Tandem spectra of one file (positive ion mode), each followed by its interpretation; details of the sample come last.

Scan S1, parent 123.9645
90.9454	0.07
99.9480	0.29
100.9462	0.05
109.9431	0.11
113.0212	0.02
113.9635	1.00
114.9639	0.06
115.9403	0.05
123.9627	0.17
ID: Likely inorganic or metal-containing ion. Estimated probability 0.80. tR 6.0 min.

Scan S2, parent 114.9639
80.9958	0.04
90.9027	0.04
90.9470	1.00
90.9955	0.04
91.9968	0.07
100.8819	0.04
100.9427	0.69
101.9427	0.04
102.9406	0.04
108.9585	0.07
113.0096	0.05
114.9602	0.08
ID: Likely inorganic or metal-containing ion. Estimated probability 0.80. tR 6.2 min.

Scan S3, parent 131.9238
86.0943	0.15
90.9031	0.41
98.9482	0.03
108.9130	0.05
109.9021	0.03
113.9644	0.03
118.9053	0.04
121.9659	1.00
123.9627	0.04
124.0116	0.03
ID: Likely inorganic or metal-containing ion. Estimated probability 0.80. tR 6.3 min.

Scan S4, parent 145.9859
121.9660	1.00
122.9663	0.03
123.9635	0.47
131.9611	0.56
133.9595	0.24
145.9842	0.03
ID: Likely inorganic or metal-containing ion. Estimated probability 0.80. tR 6.4 min.

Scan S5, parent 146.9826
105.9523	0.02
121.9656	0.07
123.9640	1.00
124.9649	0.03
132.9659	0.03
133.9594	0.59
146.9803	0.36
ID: Likely inorganic or metal-containing ion. Estimated probability 0.80. tR 6.5 min.

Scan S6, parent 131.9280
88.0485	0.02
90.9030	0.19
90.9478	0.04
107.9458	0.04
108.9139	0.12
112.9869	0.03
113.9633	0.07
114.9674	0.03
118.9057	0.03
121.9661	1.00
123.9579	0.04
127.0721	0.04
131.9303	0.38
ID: Likely inorganic or metal-containing ion. Estimated probability 0.80. tR 6.6 min.

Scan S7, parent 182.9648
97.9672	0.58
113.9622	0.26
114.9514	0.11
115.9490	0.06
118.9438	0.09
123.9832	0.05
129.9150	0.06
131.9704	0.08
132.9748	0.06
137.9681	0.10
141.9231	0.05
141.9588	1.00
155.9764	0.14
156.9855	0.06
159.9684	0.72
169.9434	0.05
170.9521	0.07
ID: Likely inorganic or metal-containing ion. Estimated probability 0.80. tR 6.9 min.

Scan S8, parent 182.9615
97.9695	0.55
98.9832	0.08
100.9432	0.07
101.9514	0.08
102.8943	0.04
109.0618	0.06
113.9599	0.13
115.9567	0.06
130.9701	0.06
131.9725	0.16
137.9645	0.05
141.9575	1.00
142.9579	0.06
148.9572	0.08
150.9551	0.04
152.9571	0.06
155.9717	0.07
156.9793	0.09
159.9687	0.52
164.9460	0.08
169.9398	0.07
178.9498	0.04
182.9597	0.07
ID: Likely inorganic or metal-containing ion. Estimated probability 0.80. tR 6.9 min.

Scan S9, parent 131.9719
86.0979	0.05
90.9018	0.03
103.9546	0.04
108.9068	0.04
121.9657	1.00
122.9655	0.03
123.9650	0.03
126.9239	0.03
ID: Likely inorganic or metal-containing ion. Estimated probability 0.80. tR 7.0 min.

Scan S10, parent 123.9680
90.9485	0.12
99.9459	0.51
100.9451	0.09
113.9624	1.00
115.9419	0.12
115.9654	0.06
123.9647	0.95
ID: Likely inorganic or metal-containing ion. Estimated probability 0.80. tR 7.1 min.

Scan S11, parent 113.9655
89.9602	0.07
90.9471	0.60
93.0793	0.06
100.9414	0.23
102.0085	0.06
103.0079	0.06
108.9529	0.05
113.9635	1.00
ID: Probably not a sample metabolite as such: iron adduct ion, FeC2H4NO+. Estimated probability 0.96. tR 7.3 min.

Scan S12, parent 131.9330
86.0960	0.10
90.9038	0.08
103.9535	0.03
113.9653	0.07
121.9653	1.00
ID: Likely inorganic or metal-containing ion. Estimated probability 0.80. tR 7.3 min.

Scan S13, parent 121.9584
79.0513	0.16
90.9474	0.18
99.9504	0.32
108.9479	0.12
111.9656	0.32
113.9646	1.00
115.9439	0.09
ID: Likely inorganic or metal-containing ion. Estimated probability 0.80. tR 7.5 min.

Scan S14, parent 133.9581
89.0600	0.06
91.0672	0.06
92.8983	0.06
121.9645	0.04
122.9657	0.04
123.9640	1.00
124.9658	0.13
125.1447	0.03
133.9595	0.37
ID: Likely inorganic or metal-containing ion. Estimated probability 0.80. tR 8.0 min.

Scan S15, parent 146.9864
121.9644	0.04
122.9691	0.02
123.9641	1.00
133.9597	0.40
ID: Likely inorganic or metal-containing ion. Estimated probability 0.80. tR 8.3 min.

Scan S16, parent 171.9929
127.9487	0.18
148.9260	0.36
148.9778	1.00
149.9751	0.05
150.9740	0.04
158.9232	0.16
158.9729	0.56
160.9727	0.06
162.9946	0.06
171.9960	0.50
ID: Likely inorganic or metal-containing ion. Estimated probability 0.80. tR 10.1 min.

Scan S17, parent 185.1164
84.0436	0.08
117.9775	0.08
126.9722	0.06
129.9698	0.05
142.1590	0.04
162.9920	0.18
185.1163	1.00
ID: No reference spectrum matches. No formula scored well. tR 10.3 min.

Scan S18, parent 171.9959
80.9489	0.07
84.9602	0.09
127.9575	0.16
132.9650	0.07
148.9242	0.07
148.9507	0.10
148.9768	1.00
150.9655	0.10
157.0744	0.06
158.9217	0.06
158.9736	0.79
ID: Likely inorganic or metal-containing ion. Estimated probability 0.80. tR 10.5 min.

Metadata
MS platform: maXis
Study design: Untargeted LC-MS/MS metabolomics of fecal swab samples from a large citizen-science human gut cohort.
Run type: blank
Title: AmericanGut3K dataset
Keywords: Fecal
